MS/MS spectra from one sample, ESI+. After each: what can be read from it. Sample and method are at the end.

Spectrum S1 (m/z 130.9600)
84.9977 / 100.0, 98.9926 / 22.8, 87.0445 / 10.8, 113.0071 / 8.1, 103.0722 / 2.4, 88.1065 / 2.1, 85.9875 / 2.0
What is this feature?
Reads as inorganic or metal-containing ion. This scan alone may not settle the call. Estimated probability 0.78. RT = 88 s

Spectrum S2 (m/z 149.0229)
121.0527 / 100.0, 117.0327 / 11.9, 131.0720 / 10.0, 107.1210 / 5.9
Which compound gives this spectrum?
Ion formula probably C8H5O3+. This scan alone may not settle the call. Much of the strong signal is not assigned to this ion. RT = 59 s

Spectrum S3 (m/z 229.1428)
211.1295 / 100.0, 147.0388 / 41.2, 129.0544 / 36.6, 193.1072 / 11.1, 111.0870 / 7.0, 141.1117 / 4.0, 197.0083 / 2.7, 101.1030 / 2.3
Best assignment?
Ion formula C12H21O4+; adduct and structure open. This scan alone may not settle the call. RT = 45 s

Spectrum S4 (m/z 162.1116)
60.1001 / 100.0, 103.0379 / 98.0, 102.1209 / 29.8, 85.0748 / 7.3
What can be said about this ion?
Ion formula probably C7H16NO3+. This scan alone may not settle the call. Much of the strong signal is not assigned to this ion. RT = 112 s

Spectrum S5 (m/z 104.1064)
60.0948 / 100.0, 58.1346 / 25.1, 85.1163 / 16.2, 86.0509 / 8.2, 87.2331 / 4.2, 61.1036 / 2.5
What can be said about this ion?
Ion formula probably C5H14NO+. RT = 113 s

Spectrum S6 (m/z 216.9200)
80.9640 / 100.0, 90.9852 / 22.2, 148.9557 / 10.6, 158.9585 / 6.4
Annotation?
Reads as inorganic or metal-containing ion. This scan alone may not settle the call. Estimated probability 0.78. RT = 106 s

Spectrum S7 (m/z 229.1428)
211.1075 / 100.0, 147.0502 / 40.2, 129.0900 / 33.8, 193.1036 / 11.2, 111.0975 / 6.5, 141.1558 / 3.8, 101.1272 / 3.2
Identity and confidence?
Ion formula probably C12H21O4+. This scan alone may not settle the call. Much of the strong signal is not assigned to this ion. RT = 85 s

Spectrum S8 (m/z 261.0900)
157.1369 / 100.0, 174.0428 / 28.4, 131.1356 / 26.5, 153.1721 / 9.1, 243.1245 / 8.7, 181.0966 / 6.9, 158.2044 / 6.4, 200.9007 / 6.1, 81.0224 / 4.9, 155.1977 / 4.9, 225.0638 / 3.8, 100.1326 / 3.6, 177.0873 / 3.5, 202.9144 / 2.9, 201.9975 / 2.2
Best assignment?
Ion formula probably C8H18N2NaO4S+. This scan alone may not settle the call. Much of the strong signal is not assigned to this ion. RT = 112 s

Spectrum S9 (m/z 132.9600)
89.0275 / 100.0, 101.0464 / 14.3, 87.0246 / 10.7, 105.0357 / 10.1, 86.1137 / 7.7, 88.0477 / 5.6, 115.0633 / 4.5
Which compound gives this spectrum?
Reads as inorganic or metal-containing ion. This scan alone may not settle the call. Estimated probability 0.78. RT = 31 s

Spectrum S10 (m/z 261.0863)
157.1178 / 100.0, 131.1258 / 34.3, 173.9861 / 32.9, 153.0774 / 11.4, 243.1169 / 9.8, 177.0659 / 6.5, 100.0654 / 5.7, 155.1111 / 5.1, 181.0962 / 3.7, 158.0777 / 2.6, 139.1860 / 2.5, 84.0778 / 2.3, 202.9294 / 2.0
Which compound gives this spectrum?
Ion formula C8H18N2NaO4S+; adduct and structure open. This scan alone may not settle the call. RT = 109 s

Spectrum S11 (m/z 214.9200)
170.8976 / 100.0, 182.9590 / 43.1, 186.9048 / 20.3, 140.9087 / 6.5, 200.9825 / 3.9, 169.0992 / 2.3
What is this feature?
Reads as inorganic or metal-containing ion. Estimated probability 0.80. RT = 93 s

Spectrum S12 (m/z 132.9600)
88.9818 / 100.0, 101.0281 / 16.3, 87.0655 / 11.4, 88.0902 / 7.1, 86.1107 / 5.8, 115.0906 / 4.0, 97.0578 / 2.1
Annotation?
Reads as inorganic or metal-containing ion. This scan alone may not settle the call. Estimated probability 0.78. RT = 11 s

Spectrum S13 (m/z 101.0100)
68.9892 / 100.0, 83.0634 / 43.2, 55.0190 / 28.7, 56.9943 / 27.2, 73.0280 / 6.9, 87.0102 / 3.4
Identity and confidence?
Reads as inorganic or metal-containing ion. This scan alone may not settle the call. Estimated probability 0.78. RT = 89 s

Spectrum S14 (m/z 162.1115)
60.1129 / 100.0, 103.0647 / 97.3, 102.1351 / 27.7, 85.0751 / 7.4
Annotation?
Ion formula probably C7H16NO3+. This scan alone may not settle the call. Much of the strong signal is not assigned to this ion. RT = 112 s

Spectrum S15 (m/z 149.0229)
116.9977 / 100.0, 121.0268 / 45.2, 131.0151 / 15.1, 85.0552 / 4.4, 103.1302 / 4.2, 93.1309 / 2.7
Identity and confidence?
Ion formula probably C8H5O3+. This scan alone may not settle the call. RT = 88 s

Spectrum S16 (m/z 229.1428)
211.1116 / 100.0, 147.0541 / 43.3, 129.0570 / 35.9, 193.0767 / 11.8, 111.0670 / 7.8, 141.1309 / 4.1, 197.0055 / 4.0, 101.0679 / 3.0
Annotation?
Ion formula C12H21O4+; adduct and structure open. This scan alone may not settle the call. Much of the strong signal is not assigned to this ion. RT = 9 s

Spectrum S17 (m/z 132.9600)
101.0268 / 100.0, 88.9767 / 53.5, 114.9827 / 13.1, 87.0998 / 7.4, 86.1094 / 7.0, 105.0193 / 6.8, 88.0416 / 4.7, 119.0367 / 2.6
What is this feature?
Reads as inorganic or metal-containing ion. This scan alone may not settle the call. Estimated probability 0.78. RT = 86 s

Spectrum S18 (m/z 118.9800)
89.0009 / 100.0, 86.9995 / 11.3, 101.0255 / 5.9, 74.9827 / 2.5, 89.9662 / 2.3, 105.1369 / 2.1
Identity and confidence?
Reads as inorganic or metal-containing ion. This scan alone may not settle the call. Estimated probability 0.78. RT = 19 s

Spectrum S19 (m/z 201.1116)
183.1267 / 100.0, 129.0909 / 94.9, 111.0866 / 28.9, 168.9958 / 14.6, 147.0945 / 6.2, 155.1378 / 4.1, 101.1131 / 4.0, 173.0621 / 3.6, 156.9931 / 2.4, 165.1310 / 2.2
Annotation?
Ion formula probably C10H17O4+. This scan alone may not settle the call. Much of the strong signal is not assigned to this ion. RT = 45 s

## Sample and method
Organism or sample type: Homo sapiens
MS platform: LTQ Orbitrap Velos (Thermo Scientific)
Material: maternal plasma
Title: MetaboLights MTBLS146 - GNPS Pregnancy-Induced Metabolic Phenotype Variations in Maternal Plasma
Tags: Homo sapiens
Accession: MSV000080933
